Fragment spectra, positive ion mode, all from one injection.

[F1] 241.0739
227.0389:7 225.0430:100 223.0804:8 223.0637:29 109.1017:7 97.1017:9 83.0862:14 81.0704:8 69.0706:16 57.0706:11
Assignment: Likely siloxane background ion. Estimated probability 0.95. It comes off at 0.1 min.

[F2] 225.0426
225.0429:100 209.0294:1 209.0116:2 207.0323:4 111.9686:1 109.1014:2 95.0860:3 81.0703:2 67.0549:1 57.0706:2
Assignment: Mass differences fit H2O to 207.0323. Small ions: 81.0703 C6H9+, 67.0549 C5H7+, 57.0706 C4H9+. It comes off at 0.1 min.

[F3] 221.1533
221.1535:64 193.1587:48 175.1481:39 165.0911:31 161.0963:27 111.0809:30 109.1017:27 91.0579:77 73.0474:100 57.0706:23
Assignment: Composition C14H21O2+; not identified further. Estimated probability 1.00. It comes off at 0.1 min.
Annotated peaks: m/z 57.0706 C4H9+; m/z 109.1017 C8H13+; m/z 111.0809 C7H11O+; m/z 161.0963 C11H13O+; m/z 165.0911 C10H13O2+; m/z 175.1481 C13H19+; m/z 193.1587 C13H21O+; m/z 221.1535 C14H21O2+ precursor

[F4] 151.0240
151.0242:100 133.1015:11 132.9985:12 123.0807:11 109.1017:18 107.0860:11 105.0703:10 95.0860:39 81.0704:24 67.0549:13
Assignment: Unknown. It comes off at 0.1 min.

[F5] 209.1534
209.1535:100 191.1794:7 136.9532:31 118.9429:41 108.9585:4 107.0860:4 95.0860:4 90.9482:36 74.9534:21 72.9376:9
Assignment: Tentative composition C13H21O2+. Much of the strong signal is not assigned to this ion. It comes off at 0.1 min.

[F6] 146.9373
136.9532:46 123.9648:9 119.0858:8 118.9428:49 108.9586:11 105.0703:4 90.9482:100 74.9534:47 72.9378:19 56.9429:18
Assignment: Likely inorganic or metal-containing ion. Estimated probability 0.80. It comes off at 0.1 min.

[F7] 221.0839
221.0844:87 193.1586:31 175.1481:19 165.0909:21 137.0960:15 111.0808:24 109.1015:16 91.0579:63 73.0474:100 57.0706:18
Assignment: Small ions: 111.0808 C7H11O+, 109.1015 C8H13+, 57.0706 C4H9+. It comes off at 0.1 min.

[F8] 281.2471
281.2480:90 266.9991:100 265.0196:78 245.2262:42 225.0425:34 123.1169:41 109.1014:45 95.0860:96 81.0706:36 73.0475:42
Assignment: Composition C18H33O2+; not identified further. Estimated probability 1.00. It comes off at 0.1 min.
Annotated peaks: m/z 81.0706 C6H9+; m/z 95.0860 C7H11+; m/z 109.1014 C8H13+; m/z 123.1169 C9H15+; m/z 245.2262 C18H29+; m/z 281.2480 C18H33O2+ precursor

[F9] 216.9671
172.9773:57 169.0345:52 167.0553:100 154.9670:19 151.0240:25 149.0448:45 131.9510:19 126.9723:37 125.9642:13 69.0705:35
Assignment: Mass differences fit CO2 to 172.9773. It comes off at 0.1 min.

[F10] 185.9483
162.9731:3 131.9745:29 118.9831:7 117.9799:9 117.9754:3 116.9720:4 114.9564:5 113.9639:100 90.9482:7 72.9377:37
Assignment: Likely inorganic or metal-containing ion. Estimated probability 0.80. It comes off at 0.1 min.

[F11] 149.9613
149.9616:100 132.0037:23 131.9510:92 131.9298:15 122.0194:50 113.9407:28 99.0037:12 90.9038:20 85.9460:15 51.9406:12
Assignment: Mass differences fit H2O to 131.9510, 2 H2O to 113.9407, CH2O2 + H2O to 85.9460. It comes off at 0.1 min.

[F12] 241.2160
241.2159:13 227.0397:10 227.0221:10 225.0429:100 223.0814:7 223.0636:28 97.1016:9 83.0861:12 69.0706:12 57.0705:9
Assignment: Tentative composition C15H29O2+. Much of the strong signal is not assigned to this ion. It comes off at 0.2 min.

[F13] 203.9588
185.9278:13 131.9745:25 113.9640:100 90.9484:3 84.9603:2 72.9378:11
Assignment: Likely inorganic or metal-containing ion. Estimated probability 0.80. It comes off at 0.2 min.

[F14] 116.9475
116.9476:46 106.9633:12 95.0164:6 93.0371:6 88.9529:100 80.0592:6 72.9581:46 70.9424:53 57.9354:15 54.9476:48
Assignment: Likely inorganic or metal-containing ion. Estimated probability 0.65. It comes off at 0.2 min.

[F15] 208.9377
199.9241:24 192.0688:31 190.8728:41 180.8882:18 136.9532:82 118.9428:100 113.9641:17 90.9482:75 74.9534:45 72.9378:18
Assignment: Likely inorganic or metal-containing ion. Estimated probability 0.65. It comes off at 0.2 min.

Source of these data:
MS platform: Q Exactive
Run details: method: C18 reversed phase UPLC, positive mode, Q Exactive; run type: blank
Data set: Massive Cotton pos gutcontent faeces
